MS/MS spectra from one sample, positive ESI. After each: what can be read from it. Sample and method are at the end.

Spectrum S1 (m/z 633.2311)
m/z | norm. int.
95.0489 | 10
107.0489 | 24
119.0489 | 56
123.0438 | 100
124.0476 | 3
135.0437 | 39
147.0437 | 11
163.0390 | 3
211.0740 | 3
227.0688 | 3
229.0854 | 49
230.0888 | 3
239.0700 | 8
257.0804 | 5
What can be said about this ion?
Fragments with one fitting formula: 123.0438 C7H7O2+, 107.0489 C7H7O+, 95.0489 C6H7O+. No confident formula. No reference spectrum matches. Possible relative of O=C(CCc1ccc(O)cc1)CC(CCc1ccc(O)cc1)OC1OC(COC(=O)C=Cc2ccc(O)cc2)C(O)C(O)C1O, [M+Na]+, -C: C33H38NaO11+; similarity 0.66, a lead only. Elutes at 8.0 min.

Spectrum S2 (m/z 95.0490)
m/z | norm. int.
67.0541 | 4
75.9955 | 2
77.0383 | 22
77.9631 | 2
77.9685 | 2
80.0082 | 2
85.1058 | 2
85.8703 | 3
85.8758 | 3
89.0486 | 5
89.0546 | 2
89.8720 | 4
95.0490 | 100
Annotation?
C6H7O+; most likely C6H6O as [M+H]+. No structure assigned. Elutes at 8.0 min.
Chance of each structure for C6H6O [M+H]+: Phenol, Oc1ccccc1: 22%; Oxepine, C1=CC=COC=C1: 6%; Benzene oxide, C1=CC2OC2C=C1: 5%; something else: 67%
Peaks: 95.0490: C6H7O+ precursor; 77.0383: C6H5+ (loss of H2O); 67.0541: C5H7+ (loss of CO)

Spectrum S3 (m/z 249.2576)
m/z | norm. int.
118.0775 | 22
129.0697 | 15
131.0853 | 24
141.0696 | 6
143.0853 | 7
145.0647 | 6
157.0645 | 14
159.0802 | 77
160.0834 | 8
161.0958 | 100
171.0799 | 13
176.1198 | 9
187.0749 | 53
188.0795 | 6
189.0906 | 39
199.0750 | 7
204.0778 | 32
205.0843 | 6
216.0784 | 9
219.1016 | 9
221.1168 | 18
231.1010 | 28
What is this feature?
No confident formula. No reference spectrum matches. Elutes at 8.1 min.

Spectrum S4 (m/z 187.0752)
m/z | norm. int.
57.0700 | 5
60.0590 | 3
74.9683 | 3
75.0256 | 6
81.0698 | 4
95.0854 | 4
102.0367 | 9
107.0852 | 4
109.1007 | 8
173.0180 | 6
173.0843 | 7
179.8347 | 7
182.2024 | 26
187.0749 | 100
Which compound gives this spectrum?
Ion formula C12H11O2+; adduct and structure open. Possibly formed in the source. Elutes at 8.0 min.

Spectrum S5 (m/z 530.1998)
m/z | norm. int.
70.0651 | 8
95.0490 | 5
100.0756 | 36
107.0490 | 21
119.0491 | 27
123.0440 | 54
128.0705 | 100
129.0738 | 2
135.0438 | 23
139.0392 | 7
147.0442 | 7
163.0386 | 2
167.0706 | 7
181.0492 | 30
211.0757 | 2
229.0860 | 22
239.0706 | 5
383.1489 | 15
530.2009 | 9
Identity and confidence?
Fragments with one fitting formula: 167.0706 C9H11O3+, 139.0392 C7H7O3+, 128.0705 C6H10NO2+, 123.0440 C7H7O2+, 107.0490 C7H7O+, 100.0756 C5H10NO+, 95.0490 C6H7O+, 70.0651 C4H8N+. Tentative formulas, best first: C27H32NO10+ 0.12. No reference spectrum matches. Elutes at 8.0 min.

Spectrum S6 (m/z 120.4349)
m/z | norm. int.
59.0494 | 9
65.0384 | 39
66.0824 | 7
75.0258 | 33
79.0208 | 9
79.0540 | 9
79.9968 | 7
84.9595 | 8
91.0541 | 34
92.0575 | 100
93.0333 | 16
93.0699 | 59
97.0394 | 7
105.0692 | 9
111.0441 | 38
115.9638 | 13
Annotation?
No confident formula. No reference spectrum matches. Elutes at 8.1 min.

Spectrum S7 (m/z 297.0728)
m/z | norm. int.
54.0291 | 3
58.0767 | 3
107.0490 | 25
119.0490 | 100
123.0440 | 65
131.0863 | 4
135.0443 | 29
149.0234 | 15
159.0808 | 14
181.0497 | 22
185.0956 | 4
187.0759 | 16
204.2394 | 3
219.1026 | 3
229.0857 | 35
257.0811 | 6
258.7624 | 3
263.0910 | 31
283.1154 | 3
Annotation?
Ion formula probably C15H14NaO5+. Elutes at 8.1 min.
Peaks: 257.0811: C15H13O4+ (loss of HNaO); 229.0857: C14H13O3+ (loss of CHNaO2); 187.0759: C12H11O2+ (loss of C3H3NaO3); 185.0956: C13H13O+ (loss of C2HNaO4); 181.0497: C9H9O4+ (loss of C6H5NaO); 159.0808: C11H11O+ (loss of C4H3NaO4); 149.0234: C8H5O3+ (loss of C7H9NaO2); 135.0443: C8H7O2+ (loss of C7H7NaO3); 123.0440: C7H7O2+ (loss of C8H7NaO3); 119.0490: C8H7O+ (loss of C7H7NaO4); 107.0490: C7H7O+ (loss of C8H7NaO4)

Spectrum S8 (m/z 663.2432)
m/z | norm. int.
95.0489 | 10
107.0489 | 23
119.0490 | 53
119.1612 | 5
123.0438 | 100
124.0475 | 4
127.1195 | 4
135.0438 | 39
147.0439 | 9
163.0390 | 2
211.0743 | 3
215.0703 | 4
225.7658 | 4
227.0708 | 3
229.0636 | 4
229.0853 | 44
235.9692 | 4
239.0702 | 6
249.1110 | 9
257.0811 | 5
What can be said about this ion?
Ion formula probably C36H39O12+. Elutes at 8.1 min.
Peaks: 257.0811: C15H13O4+; 249.1110: C14H17O4+; 239.0702: C15H11O3+; 229.0853: C14H13O3+; 147.0439: C9H7O2+; 135.0438: C8H7O2+; 123.0438: C7H7O2+; 119.0490: C8H7O+; 107.0489: C7H7O+; 95.0489: C6H7O+

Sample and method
Listed for the study as a whole: Aspergillaceae sp., Meruliaceae sp.
Acquired on: Q Exactive Plus
Sample: extract: 50/50 methanol/water; material: unwetted wood shavings
Project: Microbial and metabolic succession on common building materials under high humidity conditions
Keywords: metabolomics, built environment, wood
Repository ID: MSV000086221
